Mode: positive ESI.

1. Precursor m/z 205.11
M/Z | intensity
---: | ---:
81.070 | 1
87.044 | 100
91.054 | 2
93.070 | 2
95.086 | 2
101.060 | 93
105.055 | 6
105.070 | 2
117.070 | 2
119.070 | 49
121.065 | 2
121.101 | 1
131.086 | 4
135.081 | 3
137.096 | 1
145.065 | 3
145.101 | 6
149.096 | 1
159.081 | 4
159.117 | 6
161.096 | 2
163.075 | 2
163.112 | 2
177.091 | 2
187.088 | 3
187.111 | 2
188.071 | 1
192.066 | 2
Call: Low-mass fragments fit 159.117 C12H15+, 145.101 C11H13+. No formula scored well. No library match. RT = 4.5 min

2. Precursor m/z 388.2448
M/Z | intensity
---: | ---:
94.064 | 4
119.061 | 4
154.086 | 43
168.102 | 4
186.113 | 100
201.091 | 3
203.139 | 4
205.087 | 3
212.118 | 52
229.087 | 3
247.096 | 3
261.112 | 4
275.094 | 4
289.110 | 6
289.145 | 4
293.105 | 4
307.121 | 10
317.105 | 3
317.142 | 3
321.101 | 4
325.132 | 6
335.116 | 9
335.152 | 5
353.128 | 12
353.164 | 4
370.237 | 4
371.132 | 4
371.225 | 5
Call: Low-mass fragments fit 154.086 C8H12NO2+. No formula scored well. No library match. RT = 4.1 min

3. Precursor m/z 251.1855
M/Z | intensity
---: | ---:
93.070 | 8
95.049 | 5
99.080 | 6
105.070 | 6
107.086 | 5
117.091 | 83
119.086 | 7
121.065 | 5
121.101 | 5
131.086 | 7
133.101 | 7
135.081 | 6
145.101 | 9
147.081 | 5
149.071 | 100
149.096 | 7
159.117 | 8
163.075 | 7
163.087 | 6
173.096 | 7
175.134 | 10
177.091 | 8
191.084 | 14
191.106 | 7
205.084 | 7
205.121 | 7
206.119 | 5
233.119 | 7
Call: Low-mass fragments fit 117.091 C6H13O2+. No formula scored well. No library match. RT = 4.5 min

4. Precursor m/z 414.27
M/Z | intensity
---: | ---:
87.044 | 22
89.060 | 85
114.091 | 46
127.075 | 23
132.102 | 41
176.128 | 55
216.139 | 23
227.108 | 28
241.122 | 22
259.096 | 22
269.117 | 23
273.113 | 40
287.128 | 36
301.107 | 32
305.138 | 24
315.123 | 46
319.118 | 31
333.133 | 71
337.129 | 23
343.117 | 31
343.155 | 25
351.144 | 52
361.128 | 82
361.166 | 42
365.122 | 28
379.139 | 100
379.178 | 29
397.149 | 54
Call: Low-mass fragments fit 132.102 C6H14NO2+, 114.091 C6H12NO+, 89.060 C4H9O2+. Commonly read as 89.060 (polyethylene glycol unit), though other structures fit. No formula scored well. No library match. RT = 4.5 min

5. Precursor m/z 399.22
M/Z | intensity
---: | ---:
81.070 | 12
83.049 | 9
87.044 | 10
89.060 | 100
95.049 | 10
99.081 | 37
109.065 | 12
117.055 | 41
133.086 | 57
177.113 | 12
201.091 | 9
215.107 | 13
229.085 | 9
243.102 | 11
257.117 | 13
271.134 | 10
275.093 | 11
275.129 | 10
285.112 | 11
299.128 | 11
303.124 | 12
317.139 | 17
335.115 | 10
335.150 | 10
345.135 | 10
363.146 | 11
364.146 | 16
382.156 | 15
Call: Low-mass fragments fit 133.086 C6H13O3+, 117.055 C5H9O3+, 89.060 C4H9O2+. Commonly read as 133.086 (polyethylene glycol unit), 89.060 (polyethylene glycol unit), though other structures fit. No formula scored well. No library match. RT = 4.4 min

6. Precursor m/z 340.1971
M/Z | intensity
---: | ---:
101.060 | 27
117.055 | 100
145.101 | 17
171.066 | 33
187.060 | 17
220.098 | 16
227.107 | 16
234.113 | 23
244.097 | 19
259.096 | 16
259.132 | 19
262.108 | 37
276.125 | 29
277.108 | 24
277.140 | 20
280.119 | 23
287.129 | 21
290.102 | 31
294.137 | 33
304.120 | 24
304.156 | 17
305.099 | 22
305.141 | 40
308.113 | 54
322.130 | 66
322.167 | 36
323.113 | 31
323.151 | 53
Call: Low-mass fragments fit 117.055 C5H9O3+, 101.060 C5H9O2+. No formula scored well. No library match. RT = 4.5 min

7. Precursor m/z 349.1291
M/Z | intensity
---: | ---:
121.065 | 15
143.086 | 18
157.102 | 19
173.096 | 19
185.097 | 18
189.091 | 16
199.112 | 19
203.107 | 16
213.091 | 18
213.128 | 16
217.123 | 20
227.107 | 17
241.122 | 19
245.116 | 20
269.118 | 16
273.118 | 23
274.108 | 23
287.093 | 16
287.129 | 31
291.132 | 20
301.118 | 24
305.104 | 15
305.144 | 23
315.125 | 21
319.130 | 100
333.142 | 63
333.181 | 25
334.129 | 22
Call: Low-mass fragments fit 157.102 C12H13+, 143.086 C11H11+, 121.065 C8H9O+. No formula scored well. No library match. RT = 3.9 min

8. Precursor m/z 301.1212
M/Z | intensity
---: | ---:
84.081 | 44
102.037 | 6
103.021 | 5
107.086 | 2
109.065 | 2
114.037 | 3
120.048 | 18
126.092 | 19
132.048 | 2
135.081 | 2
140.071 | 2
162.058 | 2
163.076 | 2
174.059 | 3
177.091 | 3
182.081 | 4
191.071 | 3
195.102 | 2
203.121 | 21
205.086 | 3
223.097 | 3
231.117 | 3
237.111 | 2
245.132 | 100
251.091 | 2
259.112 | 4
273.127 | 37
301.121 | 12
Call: Low-mass fragments fit 126.092 C7H12NO+, 84.081 C5H10N+. Commonly read as 84.081 (lysine or pipecolate immonium), though other structures fit. No formula scored well. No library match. RT = 4.5 min

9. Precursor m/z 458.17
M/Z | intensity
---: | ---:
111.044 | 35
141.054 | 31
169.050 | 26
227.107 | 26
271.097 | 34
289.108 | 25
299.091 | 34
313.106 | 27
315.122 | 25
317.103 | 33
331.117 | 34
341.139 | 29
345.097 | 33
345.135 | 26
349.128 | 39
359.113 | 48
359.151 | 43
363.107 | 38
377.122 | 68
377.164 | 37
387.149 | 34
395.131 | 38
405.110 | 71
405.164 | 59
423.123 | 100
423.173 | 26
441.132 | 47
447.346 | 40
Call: Low-mass fragments fit 169.050 C8H9O4+, 141.054 C7H9O3+, 111.044 C6H7O2+. No formula scored well. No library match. RT = 4.0 min

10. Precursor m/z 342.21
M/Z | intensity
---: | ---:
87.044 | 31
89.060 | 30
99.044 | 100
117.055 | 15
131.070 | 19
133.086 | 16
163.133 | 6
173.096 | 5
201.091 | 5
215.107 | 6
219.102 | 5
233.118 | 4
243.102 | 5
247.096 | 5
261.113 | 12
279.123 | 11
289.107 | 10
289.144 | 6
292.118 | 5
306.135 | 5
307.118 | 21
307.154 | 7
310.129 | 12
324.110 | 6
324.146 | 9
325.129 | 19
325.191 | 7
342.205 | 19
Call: Low-mass fragments fit 99.044 C5H7O2+, 89.060 C4H9O2+, 87.044 C4H7O2+. Commonly read as 89.060 (polyethylene glycol unit), though other structures fit. No formula scored well. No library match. RT = 4.2 min

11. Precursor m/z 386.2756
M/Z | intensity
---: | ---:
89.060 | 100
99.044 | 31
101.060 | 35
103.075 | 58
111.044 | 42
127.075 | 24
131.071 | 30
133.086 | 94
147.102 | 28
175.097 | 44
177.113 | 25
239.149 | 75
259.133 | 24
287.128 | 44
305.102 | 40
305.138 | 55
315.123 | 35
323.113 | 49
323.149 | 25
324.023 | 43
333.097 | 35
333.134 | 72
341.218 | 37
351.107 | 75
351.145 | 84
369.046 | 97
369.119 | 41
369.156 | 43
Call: Low-mass fragments fit 133.086 C6H13O3+, 103.075 C5H11O2+, 89.060 C4H9O2+. Commonly read as 133.086 (polyethylene glycol unit), 89.060 (polyethylene glycol unit), though other structures fit. No formula scored well. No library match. RT = 4.0 min

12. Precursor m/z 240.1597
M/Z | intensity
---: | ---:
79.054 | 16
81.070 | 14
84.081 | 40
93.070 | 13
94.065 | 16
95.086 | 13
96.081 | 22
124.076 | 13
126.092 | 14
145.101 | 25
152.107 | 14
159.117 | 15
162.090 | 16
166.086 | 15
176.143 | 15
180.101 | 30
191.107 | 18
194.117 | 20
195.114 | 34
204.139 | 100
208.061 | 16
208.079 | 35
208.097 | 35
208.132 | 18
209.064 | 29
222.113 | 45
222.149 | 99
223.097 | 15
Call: Low-mass fragments fit 96.081 C6H10N+, 94.065 C6H8N+, 84.081 C5H10N+. Commonly read as 84.081 (lysine or pipecolate immonium), though other structures fit. No formula scored well. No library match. RT = 4.3 min

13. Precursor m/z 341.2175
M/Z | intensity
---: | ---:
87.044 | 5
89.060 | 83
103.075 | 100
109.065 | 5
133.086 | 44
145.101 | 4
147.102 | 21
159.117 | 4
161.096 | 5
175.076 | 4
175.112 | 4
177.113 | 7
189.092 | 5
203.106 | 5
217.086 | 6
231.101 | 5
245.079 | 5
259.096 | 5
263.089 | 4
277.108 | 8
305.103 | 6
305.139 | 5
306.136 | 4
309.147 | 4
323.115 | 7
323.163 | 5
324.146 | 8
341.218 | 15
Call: Low-mass fragments fit 133.086 C6H13O3+, 103.075 C5H11O2+, 89.060 C4H9O2+. Commonly read as 133.086 (polyethylene glycol unit), 89.060 (polyethylene glycol unit), though other structures fit. No formula scored well. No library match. RT = 4.0 min

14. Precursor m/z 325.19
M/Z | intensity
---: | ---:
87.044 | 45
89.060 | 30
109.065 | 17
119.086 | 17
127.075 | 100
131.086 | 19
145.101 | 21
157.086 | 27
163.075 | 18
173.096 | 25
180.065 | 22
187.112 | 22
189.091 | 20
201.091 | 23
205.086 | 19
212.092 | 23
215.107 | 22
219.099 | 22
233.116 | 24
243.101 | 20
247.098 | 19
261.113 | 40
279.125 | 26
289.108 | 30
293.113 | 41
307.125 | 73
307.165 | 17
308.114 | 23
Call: Low-mass fragments fit 127.075 C7H11O2+, 89.060 C4H9O2+, 87.044 C4H7O2+. Commonly read as 89.060 (polyethylene glycol unit), though other structures fit. No formula scored well. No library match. RT = 4.0 min

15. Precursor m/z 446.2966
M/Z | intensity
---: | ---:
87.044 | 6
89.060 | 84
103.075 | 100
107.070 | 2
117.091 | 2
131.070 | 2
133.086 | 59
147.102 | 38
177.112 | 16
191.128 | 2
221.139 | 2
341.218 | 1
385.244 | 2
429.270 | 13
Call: Low-mass fragments fit 133.086 C6H13O3+, 103.075 C5H11O2+, 89.060 C4H9O2+. Commonly read as 133.086 (polyethylene glycol unit), 89.060 (polyethylene glycol unit), though other structures fit. No formula scored well. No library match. RT = 4.4 min

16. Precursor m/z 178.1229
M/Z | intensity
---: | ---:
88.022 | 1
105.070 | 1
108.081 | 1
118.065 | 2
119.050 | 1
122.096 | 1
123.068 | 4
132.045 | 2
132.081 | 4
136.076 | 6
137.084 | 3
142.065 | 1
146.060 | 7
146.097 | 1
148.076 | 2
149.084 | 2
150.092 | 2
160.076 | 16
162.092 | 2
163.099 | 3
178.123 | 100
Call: Low-mass fragments fit 150.092 C9H12NO+, 136.076 C8H10NO+, 132.081 C9H10N+. Commonly read as 136.076 (tyrosine immonium), though other structures fit. No formula scored well. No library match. RT = 3.9 min

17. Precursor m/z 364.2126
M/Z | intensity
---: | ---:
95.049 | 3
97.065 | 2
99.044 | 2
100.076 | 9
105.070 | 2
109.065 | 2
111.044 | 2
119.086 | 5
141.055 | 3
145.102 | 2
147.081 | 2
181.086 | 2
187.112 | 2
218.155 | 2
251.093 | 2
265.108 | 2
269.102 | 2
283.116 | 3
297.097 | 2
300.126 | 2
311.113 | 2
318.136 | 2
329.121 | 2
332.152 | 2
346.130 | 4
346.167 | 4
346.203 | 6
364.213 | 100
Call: Low-mass fragments fit 119.086 C9H11+, 100.076 C5H10NO+, 95.049 C6H7O+. No formula scored well. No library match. RT = 4.3 min

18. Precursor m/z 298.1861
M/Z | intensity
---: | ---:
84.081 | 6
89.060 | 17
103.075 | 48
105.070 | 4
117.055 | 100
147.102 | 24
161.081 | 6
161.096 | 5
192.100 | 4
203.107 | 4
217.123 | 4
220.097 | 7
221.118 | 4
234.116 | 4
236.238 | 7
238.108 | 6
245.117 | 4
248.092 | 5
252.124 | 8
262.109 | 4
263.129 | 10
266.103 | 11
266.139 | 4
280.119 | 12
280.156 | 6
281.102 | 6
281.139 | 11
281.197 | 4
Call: Low-mass fragments fit 147.102 C7H15O3+, 103.075 C5H11O2+, 89.060 C4H9O2+. Commonly read as 89.060 (polyethylene glycol unit), though other structures fit. No formula scored well. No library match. RT = 4.3 min

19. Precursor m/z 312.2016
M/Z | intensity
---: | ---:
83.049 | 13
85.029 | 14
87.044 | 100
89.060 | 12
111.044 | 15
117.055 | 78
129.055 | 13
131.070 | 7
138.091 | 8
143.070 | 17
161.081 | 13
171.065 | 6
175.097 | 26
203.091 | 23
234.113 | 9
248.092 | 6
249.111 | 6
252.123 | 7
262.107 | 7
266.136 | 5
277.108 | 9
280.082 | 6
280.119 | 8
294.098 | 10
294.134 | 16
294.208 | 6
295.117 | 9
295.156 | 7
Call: Low-mass fragments fit 111.044 C6H7O2+, 87.044 C4H7O2+, 85.029 C4H5O2+. No formula scored well. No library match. RT = 4.0 min

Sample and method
Study organism: Coral reef
Sample metadata: material: seawater exudate (dissolved organic matter); setting: coral reef, Mo'orea (mesocosm incubation)
Title: IIN - Coral Reef Metabolites Moorea
Repository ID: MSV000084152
